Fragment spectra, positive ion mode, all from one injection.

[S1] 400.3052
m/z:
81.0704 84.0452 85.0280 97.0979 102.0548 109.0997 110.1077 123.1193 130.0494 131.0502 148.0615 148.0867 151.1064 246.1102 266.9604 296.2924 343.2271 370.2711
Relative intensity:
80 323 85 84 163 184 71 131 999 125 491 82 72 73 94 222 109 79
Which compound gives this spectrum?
Ion C22H42NO5+, likely [M+H]+ of C22H41NO5; structure open. Likely class: Carboxylic acids and derivatives. Retention 7.6 min.

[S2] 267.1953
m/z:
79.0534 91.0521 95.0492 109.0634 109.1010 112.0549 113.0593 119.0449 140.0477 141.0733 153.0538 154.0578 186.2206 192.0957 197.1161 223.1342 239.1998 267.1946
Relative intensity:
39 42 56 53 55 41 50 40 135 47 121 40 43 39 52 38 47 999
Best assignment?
Neutral losses: CO to 239.1998. Peaks explained: 153.0538 C8H9O3+, 95.0492 C6H7O+. Ion formula probably C16H27O3+. Retention 7.6 min.

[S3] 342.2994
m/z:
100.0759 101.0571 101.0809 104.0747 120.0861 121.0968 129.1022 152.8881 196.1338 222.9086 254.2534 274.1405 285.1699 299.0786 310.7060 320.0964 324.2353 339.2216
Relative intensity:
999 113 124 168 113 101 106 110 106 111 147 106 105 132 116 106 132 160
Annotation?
Composition C20H40NO3+; not identified further. Much of the strong signal is not assigned to this ion. Retention 7.4 min.

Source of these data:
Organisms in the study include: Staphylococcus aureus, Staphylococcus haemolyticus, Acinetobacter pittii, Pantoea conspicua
Instrument: maXis
Extract: 50% methanol
Method: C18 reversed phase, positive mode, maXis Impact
Dataset: Metabolome vs Metagenome Project
